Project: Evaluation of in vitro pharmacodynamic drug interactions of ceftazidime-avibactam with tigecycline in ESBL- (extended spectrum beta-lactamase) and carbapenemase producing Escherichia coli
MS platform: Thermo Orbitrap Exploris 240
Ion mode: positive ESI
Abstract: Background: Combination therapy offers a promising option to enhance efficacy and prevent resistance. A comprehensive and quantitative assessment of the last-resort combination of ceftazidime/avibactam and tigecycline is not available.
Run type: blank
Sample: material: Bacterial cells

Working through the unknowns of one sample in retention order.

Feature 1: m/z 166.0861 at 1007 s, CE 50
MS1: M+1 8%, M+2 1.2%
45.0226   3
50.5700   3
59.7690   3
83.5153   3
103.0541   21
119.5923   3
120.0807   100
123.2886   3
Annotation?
C9H12NO2+; most likely C9H11NO2 as [M+H]+. No structure assigned. Estimated probability 0.85.
Annotated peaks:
- 103.0541 C8H7+ (loss of CH5NO2)
- 120.0807 C8H10N+ (loss of CH2O2)
Ranked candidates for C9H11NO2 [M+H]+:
- Phenylalanine, NC(Cc1ccccc1)C(=O)O (0.26)
- other (0.74)

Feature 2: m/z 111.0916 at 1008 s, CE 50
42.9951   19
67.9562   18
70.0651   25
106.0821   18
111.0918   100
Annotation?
Ion formula C6H11N2+; adduct and structure open. The spectrum may be mixed.

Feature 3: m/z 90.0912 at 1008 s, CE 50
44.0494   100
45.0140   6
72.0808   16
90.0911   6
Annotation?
C4H12NO+; most likely C4H11NO as [M+H]+. No structure assigned. Estimated probability 0.84. The spectrum may be mixed.
Annotated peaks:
- 44.0494 C2H6N+ (loss of C2H6O)
- 72.0808 C4H10N+ (loss of H2O)
- 90.0911 C4H12NO+ precursor
Ranked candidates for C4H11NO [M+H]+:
- Dimethylethanolamine, CN(C)CCO (0.30)
- 2-(ethylamino)ethanol, CCNCCO (0.06)
- other (0.64)

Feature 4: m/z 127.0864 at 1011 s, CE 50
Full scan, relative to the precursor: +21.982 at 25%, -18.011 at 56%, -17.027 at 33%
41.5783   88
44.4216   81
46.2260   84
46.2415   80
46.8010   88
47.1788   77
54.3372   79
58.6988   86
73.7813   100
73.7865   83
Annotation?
Best ion formula, uncertain: C6H11N2O+. This ion alone may not settle the call. Some main peaks are unassigned, so the spectrum may be mixed.

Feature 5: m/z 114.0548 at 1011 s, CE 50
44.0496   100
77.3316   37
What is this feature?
C5H8NO2+; most likely C5H7NO2 as [M+H]+. No structure assigned. This scan alone may not settle the call. Estimated probability 0.79. The spectrum may be mixed.
Annotated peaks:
- 44.0496 C2H6N+ (loss of C3H2O2)
Ranked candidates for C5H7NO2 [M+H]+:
- 1-Pyrroline-5-carboxylic acid, O=C(O)C1CCC=N1 (0.10)
- Propargylglycine, C#CCC(N)C(=O)O (0.05)
- Acetic acid, 2-(prop-2-ynylamino)-, C#CCNCC(=O)O (0.05)
- other (0.80)

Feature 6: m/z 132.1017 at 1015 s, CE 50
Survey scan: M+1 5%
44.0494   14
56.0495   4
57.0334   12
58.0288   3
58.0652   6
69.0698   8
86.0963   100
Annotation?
[M+H]+ of C6H13NO2; probably Leucine, CC(C)CC(N)C(=O)O or a near isomer. Estimated probability 0.84.
Annotated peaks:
- 44.0494 C2H6N+ (loss of C4H8O2)
- 56.0495 C3H6N+ (loss of C3H8O2)
- 57.0334 C3H5O+ (loss of C3H9NO)
- 58.0652 C3H8N+ (loss of C3H6O2)
- 69.0698 C5H9+ (loss of CH5NO2)
- 86.0963 C5H12N+ (loss of CH2O2)
Ranked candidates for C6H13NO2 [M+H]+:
- Leucine, CC(C)CC(N)C(=O)O (0.84)
- other (0.16)

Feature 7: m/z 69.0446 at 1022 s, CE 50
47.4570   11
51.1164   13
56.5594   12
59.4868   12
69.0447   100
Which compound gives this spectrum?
Ion formula C3H5N2+; adduct and structure open. Possibly formed in the source.

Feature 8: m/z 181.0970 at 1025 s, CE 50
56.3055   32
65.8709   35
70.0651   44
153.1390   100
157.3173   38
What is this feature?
Best ion formula, uncertain: C9H13N2O2+. Some main peaks are unassigned, so the spectrum may be mixed. The spectrum may be mixed.

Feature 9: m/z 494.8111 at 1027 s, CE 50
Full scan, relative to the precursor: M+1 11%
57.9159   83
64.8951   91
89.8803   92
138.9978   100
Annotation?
Reads as inorganic or metal-containing ion. Estimated probability 0.65.

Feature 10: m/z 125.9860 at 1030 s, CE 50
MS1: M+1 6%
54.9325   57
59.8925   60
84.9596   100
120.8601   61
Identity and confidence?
Reads as inorganic or metal-containing ion. Estimated probability 0.65.

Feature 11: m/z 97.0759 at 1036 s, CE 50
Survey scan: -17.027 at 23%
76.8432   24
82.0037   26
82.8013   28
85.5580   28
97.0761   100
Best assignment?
Best ion formula, uncertain: C5H9N2+. This ion alone may not settle the call.

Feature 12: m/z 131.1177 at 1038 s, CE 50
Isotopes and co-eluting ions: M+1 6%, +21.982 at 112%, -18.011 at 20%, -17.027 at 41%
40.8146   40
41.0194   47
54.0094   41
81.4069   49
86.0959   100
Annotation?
C6H15N2O+; most likely C6H14N2O as [M+H]+. No structure assigned. Estimated probability 0.70.
Annotated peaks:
- 86.0959 C5H12N+ (loss of CH3NO)
Ranked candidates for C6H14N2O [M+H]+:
- isoleucinamide, CCC(C)C(N)C(N)=O (0.09)
- CC(C)CC(N)C(N)=O (0.05)
- other (0.86)

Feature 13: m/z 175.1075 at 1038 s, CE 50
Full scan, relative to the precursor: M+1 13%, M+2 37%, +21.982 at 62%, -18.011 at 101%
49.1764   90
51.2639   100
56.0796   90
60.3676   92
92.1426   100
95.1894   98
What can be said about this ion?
Ion formula C7H15N2O3+; adduct and structure open. This scan alone may not settle the call. Some main peaks are unassigned, so the spectrum may be mixed.

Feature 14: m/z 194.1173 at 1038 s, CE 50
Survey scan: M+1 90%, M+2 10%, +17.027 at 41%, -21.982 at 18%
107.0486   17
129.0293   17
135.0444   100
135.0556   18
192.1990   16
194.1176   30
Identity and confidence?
Mass differences fit C3H9N to 135.0444.

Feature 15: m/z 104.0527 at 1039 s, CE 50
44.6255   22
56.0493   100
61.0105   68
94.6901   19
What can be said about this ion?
Ion formula C4H10NS+; adduct and structure open. Possibly formed in the source. Estimated probability 1.00. The spectrum may be mixed.
Annotated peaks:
- 56.0493 C3H6N+ (loss of CH4S)
- 61.0105 C2H5S+ (loss of C2H5N)

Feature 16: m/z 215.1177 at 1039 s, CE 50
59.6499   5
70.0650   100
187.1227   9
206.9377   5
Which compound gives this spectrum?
Ion formula C13H15N2O+; adduct and structure open. Estimated probability 0.95. The spectrum may be mixed.
Annotated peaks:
- 70.0650 C4H8N+
- 187.1227 C12H15N2+ (loss of CO)

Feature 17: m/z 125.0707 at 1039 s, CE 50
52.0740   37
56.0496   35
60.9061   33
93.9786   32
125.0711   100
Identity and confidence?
Ion formula C6H9N2O+; adduct and structure open. This ion alone may not settle the call.

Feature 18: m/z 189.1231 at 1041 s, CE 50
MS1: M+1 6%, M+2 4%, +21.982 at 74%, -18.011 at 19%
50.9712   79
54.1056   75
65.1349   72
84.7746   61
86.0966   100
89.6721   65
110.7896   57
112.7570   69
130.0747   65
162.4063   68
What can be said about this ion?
C8H17N2O3+; most likely C8H16N2O3 as [M+H]+. No structure assigned. Some main peaks are unassigned, so the spectrum may be mixed.

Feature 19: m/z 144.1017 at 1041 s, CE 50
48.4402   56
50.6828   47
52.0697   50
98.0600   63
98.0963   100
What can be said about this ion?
Ion formula C7H14NO2+; adduct and structure open. Likely class: Carboxylic acids and derivatives. Estimated probability 1.00. The spectrum may be mixed.
Annotated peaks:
- 98.0600 C5H8NO+ (loss of C2H6O)
- 98.0963 C6H12N+ (loss of CH2O2)
